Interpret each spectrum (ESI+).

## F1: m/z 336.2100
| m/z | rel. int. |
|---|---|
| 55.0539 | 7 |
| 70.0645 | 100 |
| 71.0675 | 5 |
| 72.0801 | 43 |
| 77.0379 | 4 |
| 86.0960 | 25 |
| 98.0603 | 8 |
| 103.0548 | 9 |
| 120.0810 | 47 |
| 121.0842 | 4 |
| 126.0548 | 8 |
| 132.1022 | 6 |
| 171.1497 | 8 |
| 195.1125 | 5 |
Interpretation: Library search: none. Formula candidates: C18H30N3OS+ (77% of fragment height); C19H31NO2P+ (75% of fragment height). Fragments with one fitting formula: 120.0810 C8H10N+, 72.0801 C4H10N+, 70.0645 C4H8N+. Possible markers: 120.0810 (phenylalanine immonium), 70.0645 (proline immonium). Eluted at 604 s.

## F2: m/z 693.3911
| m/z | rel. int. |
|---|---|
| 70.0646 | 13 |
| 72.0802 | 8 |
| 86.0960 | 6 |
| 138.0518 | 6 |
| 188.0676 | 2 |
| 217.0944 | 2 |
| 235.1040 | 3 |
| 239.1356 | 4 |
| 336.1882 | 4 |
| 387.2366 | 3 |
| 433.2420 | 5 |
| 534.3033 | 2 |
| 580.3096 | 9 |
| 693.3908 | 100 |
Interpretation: C35H54N6NaO7+; most likely C35H54N6O7 as [M+Na]+. No structure assigned. This ion alone may not settle the call. Estimated probability 0.75. Eluted at 604 s.

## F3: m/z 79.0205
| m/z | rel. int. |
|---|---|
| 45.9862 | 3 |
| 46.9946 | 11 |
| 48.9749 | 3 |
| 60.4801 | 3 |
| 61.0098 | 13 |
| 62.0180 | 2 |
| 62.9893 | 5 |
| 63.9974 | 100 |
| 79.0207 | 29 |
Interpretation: Peaks explained: 62.9893 CH3OS+, 61.0098 C2H5S+, 46.9946 CH3S+. Likely Dimethyl sulfoxide, C[S+](C)[O-] (C2H6OS, [M+H]+). Estimated probability 0.78. Eluted at 607 s.
Structure candidates for C2H6OS [M+H]+, most likely first: Dimethyl sulfoxide, C[S+](C)[O-]: 0.78; other: 0.22

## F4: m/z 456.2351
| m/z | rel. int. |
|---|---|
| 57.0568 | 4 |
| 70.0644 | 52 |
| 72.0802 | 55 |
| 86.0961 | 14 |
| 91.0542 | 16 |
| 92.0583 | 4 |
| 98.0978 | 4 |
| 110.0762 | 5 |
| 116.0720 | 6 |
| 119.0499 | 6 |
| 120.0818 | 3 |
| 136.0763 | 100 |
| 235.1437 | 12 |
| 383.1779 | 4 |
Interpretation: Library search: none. Formula: undetermined. Fragments with one fitting formula: 136.0763 C8H10NO+, 72.0802 C4H10N+, 70.0644 C4H8N+. Possible markers: 136.0763 (tyrosine immonium), 70.0644 (proline immonium). Eluted at 608 s.

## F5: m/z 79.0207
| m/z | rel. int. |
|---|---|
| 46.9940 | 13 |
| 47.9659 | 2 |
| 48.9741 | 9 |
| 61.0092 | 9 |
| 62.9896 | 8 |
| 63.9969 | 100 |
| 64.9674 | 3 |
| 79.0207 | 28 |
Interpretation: Fragments: 62.9896 CH3OS+, 48.9741 HOS+, 46.9940 CH3S+. Likely Dimethyl sulfoxide, C[S+](C)[O-] (C2H6OS, [M+H]+). Estimated probability 0.78. Eluted at 608 s.
Structure candidates for C2H6OS [M+H]+, most likely first: Dimethyl sulfoxide, C[S+](C)[O-]: 0.78; other: 0.22

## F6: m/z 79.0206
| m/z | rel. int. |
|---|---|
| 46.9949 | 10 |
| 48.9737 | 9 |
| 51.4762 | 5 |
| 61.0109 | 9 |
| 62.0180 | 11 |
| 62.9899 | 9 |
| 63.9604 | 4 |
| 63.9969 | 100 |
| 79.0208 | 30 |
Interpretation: Peaks explained: 62.9899 CH3OS+, 61.0109 C2H5S+, 48.9737 HOS+, 46.9949 CH3S+. Likely Dimethyl sulfoxide, C[S+](C)[O-] (C2H6OS, [M+H]+). Estimated probability 0.78. Eluted at 608 s.
Structure candidates for C2H6OS [M+H]+, most likely first: Dimethyl sulfoxide, C[S+](C)[O-]: 0.78; other: 0.22

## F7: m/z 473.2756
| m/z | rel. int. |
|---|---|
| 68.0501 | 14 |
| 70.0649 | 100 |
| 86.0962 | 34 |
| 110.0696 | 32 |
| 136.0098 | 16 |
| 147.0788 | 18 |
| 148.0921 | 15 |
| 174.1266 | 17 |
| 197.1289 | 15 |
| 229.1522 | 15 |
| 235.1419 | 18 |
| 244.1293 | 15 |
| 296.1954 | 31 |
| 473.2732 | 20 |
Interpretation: Best ion formula, uncertain: C25H37N4O5+. This scan alone may not settle the call. Estimated probability 0.59. Eluted at 608 s.

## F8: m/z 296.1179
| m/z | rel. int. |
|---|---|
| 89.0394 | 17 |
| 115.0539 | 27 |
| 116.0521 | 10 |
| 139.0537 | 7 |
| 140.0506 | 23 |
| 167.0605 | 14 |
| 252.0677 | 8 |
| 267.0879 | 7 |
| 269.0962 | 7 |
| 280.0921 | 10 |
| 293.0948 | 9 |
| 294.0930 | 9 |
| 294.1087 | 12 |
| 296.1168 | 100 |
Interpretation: Fragments: 167.0605 C11H7N2+, 115.0539 C9H7+, 89.0394 C7H5+. Best ion formula, uncertain: C20H14N3+. Eluted at 609 s.

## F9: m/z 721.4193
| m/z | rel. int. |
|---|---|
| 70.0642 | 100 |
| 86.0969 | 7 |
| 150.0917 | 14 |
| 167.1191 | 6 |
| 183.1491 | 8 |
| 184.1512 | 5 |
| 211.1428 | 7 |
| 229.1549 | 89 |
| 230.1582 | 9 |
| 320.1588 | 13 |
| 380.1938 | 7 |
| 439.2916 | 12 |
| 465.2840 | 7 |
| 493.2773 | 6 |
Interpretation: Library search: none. Formula: undetermined. Fragments with one fitting formula: 150.0917 C9H12NO+, 86.0969 C5H12N+, 70.0642 C4H8N+. Possible markers: 70.0642 (proline immonium). Eluted at 609 s.

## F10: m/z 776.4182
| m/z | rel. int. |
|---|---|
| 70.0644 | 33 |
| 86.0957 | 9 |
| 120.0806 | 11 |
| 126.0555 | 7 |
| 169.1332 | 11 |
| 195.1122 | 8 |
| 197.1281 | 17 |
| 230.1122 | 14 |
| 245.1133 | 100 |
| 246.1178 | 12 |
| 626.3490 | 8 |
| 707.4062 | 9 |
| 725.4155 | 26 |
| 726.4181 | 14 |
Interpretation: Assigned ions: 197.1281 C10H17N2O2+, 120.0806 C8H10N+, 70.0644 C4H8N+. Best ion formula, uncertain: C37H58N7O11+. Estimated probability 0.56. Eluted at 611 s.

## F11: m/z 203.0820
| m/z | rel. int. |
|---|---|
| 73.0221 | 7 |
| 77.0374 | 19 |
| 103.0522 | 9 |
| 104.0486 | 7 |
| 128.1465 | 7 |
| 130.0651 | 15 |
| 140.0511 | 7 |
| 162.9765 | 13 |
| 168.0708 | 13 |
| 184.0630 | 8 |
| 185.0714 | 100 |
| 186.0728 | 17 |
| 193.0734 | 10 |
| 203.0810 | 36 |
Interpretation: Main product ions: 185.0714 C11H9N2O+, 130.0651 C9H8N+, 104.0486 C7H6N+. [M+H]+ of C11H10N2O2; best candidate, uncertain: Vasicinone, O=c1c2ccccc2nc2n1CCC2O. Class: Diazanaphthalenes. Estimated probability 0.61. Eluted at 612 s.
Structure candidates for C11H10N2O2 [M+H]+, most likely first: Vasicinone, O=c1c2ccccc2nc2n1CCC2O: 0.61; other: 0.39

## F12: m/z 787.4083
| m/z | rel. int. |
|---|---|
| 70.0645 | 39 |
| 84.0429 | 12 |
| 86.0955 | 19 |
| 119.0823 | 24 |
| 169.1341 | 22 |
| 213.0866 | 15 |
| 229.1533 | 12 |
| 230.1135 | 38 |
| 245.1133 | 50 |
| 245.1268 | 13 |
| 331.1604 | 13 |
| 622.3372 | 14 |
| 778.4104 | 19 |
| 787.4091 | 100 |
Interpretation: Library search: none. Formula: undetermined. Fragments with one fitting formula: 169.1341 C9H17N2O+, 86.0955 C5H12N+, 70.0645 C4H8N+. Possible markers: 86.0955 (leucine or isoleucine immonium), 70.0645 (proline immonium). Eluted at 612 s.

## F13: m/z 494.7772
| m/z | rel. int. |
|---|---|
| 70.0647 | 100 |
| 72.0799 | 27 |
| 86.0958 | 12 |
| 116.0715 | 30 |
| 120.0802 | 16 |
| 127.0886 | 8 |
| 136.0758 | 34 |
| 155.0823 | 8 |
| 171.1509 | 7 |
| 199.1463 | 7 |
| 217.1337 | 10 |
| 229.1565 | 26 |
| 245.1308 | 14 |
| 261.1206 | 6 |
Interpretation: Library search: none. Formula: undetermined. Fragments with one fitting formula: 116.0715 C5H10NO2+, 72.0799 C4H10N+, 70.0647 C4H8N+. Possible markers: 70.0647 (proline immonium). Eluted at 612 s.

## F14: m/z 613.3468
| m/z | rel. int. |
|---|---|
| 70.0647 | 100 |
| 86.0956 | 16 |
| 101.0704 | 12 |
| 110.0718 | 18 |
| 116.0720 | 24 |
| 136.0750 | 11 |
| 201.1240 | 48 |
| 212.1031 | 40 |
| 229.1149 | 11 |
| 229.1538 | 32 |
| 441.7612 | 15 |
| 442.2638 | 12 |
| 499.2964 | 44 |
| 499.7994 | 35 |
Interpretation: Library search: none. Formula: undetermined. Fragments with one fitting formula: 101.0704 C4H9N2O+, 86.0956 C5H12N+, 70.0647 C4H8N+. Possible markers: 86.0956 (leucine or isoleucine immonium), 70.0647 (proline immonium). Eluted at 614 s.

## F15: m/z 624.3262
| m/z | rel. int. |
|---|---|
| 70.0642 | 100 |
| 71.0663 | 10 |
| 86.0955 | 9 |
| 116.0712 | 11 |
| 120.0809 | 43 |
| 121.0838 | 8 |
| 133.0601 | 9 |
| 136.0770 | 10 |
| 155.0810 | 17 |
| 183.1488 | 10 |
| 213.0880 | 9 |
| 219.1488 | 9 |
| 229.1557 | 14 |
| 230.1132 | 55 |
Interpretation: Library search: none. Formula: undetermined. Fragments with one fitting formula: 120.0809 C8H10N+, 116.0712 C5H10NO2+, 70.0642 C4H8N+. Possible markers: 120.0809 (phenylalanine immonium), 70.0642 (proline immonium). Eluted at 614 s.

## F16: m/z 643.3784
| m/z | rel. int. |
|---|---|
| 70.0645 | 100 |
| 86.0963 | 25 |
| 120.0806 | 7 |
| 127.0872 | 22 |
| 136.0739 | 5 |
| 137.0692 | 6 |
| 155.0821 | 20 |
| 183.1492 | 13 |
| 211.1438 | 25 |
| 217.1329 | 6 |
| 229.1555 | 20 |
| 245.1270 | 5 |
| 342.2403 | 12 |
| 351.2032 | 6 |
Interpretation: Peaks explained: 211.1438 C11H19N2O2+, 127.0872 C6H11N2O+, 86.0963 C5H12N+, 70.0645 C4H8N+. Tentatively CCC(C)C(NC(=O)C1CCCN1C(=O)C(Cc1ccccc1)NC(=O)C1CCCN1C(=O)CN)C(=O)NC(CC(C)C)C(=O)O or a related isomer (C33H50N6O7, [M+H]+). Class: Polypeptides. Estimated probability 0.50. Eluted at 614 s.
Structure candidates for C33H50N6O7 [M+H]+, most likely first: CCC(C)C(NC(=O)C1CCCN1C(=O)C(Cc1ccccc1)NC(=O)C1CCCN1C(=O)CN)C(=O)NC(CC(C)C)C(=O)O: 0.18; CCC(C)C(NC(=O)C(NC(=O)C1CCCN1C(=O)C(Cc1ccccc1)NC(=O)C1CCCN1C(=O)CN)C(C)CC)C(=O)O: 0.12; other: 0.70

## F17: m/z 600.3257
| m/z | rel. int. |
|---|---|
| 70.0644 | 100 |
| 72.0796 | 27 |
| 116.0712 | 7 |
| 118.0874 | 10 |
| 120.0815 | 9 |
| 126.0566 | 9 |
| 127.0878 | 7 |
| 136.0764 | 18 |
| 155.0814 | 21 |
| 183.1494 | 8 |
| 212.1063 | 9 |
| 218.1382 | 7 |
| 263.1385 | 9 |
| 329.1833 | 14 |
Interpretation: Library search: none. Formula: undetermined. Fragments with one fitting formula: 136.0764 C8H10NO+, 120.0815 C8H10N+, 70.0644 C4H8N+. Possible markers: 136.0764 (tyrosine immonium), 70.0644 (proline immonium). Eluted at 614 s.

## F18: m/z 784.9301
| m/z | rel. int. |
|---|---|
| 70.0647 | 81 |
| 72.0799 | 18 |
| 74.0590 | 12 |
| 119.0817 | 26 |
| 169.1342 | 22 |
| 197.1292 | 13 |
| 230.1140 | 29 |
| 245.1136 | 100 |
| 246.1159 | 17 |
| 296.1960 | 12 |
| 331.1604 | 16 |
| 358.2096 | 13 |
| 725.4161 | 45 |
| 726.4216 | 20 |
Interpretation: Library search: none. Formula: undetermined. Fragments with one fitting formula: 169.1342 C9H17N2O+, 119.0817 C4H11N2O2+, 70.0647 C4H8N+. Possible markers: 70.0647 (proline immonium). Eluted at 615 s.

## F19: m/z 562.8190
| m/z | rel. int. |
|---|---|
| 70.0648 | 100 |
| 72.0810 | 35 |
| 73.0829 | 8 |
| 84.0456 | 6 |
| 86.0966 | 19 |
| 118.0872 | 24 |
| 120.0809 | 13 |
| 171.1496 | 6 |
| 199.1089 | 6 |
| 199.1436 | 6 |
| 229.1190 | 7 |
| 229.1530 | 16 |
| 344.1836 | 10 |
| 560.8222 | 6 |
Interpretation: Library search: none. Formula: undetermined. Fragments with one fitting formula: 118.0872 C5H12NO2+, 72.0810 C4H10N+, 70.0648 C4H8N+. Possible markers: 70.0648 (proline immonium). Eluted at 616 s.

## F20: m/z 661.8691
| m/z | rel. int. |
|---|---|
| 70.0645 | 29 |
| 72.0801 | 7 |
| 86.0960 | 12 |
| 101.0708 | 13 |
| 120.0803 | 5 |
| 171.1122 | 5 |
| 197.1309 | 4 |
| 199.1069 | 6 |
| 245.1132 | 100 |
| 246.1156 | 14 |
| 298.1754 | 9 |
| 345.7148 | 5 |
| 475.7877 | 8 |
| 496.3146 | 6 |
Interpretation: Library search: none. Formula: undetermined. Fragments with one fitting formula: 101.0708 C4H9N2O+, 86.0960 C5H12N+, 70.0645 C4H8N+. Possible markers: 70.0645 (proline immonium). Eluted at 616 s.

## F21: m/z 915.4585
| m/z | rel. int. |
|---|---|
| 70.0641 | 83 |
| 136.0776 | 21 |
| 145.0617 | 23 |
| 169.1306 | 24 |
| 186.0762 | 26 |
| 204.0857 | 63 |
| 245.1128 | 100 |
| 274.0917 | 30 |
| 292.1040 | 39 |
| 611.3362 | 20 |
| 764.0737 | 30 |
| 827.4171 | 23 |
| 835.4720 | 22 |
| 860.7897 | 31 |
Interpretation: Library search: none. Formula: undetermined. Eluted at 617 s.

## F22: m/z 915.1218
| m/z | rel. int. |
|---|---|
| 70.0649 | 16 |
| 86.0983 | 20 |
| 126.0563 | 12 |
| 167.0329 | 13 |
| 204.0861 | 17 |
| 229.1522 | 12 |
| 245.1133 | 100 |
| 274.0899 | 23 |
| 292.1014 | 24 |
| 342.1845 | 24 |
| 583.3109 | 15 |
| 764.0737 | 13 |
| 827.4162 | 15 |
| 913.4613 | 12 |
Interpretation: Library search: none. Formula: undetermined. Fragments with one fitting formula: 70.0649 C4H8N+. Possible markers: 70.0649 (proline immonium). Eluted at 618 s.

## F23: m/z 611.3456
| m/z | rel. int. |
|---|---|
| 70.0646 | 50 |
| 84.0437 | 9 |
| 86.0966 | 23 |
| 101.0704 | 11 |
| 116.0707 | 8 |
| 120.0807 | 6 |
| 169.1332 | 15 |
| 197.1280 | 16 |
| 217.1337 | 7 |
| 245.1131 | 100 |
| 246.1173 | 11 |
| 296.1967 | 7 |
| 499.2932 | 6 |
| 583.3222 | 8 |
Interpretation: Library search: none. Formula: undetermined. Fragments with one fitting formula: 101.0704 C4H9N2O+, 86.0966 C5H12N+, 70.0646 C4H8N+. Possible markers: 86.0966 (leucine or isoleucine immonium), 70.0646 (proline immonium). Eluted at 618 s.

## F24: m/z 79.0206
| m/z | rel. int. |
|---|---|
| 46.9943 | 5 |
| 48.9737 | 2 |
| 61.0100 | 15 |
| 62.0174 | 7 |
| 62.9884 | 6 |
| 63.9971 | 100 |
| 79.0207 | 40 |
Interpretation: Fragments: 61.0100 C2H5S+, 46.9943 CH3S+. Likely Dimethyl sulfoxide, C[S+](C)[O-] (C2H6OS, [M+H]+). Estimated probability 0.78. Eluted at 619 s.
Structure candidates for C2H6OS [M+H]+, most likely first: Dimethyl sulfoxide, C[S+](C)[O-]: 0.78; other: 0.22

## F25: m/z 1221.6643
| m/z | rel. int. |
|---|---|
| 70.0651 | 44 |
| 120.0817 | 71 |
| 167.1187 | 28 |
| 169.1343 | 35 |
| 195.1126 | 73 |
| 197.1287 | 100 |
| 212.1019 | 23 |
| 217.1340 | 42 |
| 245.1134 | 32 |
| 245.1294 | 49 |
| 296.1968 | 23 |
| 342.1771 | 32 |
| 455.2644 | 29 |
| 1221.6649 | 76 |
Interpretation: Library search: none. Formula: undetermined. Fragments with one fitting formula: 169.1343 C9H17N2O+, 120.0817 C8H10N+, 70.0651 C4H8N+. Possible markers: 120.0817 (phenylalanine immonium), 70.0651 (proline immonium). Eluted at 620 s.

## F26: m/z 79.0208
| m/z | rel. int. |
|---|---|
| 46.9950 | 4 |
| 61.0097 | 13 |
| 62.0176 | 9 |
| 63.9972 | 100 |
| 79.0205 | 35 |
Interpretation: Likely Dimethyl sulfoxide, C[S+](C)[O-] (C2H6OS, [M+H]+). Estimated probability 0.78. Eluted at 620 s.
Structure candidates for C2H6OS [M+H]+, most likely first: Dimethyl sulfoxide, C[S+](C)[O-]: 0.78; other: 0.22

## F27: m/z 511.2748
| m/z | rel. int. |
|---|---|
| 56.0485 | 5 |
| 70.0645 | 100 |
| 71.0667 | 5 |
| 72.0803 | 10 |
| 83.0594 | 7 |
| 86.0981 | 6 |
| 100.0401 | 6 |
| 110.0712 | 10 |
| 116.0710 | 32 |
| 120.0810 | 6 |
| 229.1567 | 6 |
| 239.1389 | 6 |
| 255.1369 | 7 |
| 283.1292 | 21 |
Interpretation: C24H39N4O8+; most likely C24H38N4O8 as [M+H]+. No structure assigned. This scan alone may not settle the call. Estimated probability 0.85. Eluted at 621 s.

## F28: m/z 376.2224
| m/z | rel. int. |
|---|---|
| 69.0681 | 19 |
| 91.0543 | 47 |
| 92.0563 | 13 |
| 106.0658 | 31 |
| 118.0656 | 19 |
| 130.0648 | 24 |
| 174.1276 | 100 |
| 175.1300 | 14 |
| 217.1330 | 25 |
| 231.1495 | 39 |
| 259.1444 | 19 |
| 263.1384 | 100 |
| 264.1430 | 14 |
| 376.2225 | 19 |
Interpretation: Peaks explained: 263.1384 C14H19N2O3+, 174.1276 C12H16N+, 91.0543 C7H7+. Best ion formula, uncertain: C20H30N3O4+. Class: Carboxylic acids and derivatives. Estimated probability 0.88. Eluted at 622 s.

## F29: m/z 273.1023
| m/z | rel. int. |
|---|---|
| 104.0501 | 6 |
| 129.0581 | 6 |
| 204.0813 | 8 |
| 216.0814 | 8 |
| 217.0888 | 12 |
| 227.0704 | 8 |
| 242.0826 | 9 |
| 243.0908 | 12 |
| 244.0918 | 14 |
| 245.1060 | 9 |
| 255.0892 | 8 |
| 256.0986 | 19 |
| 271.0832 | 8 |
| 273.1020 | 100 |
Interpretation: Peaks explained: 245.1060 C17H13N2+, 243.0908 C17H11N2+, 204.0813 C15H10N+. C18H13N2O+; most likely C18H12N2O as [M+H]+. No structure assigned. Estimated probability 0.82. Eluted at 622 s.
Structure candidates for C18H12N2O [M+H]+, most likely first: 9-(4-hydroxyphenyl)-2,7-phenanthroline, Oc1ccc(-c2cnc3ccc4ccncc4c3c2)cc1: 0.38; 7-isoquinolin-7-yl-1H-quinolin-2-one, O=c1ccc2ccc(-c3ccc4ccncc4c3)cc2[nH]1: 0.03; 7-isoquinolin-4-yl-1H-quinolin-2-one, O=c1ccc2ccc(-c3cncc4ccccc34)cc2[nH]1: 0.03; other: 0.56

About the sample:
Source: Pseudomonas aeruginosa
Mass spectrometer: timsTOF Pro
Preparation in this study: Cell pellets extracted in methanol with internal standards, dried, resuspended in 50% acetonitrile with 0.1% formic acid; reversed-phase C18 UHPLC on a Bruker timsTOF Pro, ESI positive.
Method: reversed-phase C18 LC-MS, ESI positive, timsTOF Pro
Time: grown to OD600 about 2
Extract: methanol
Strain: isolate F1764
Medium: LB medium
Material: bacterial cell pellet
Project: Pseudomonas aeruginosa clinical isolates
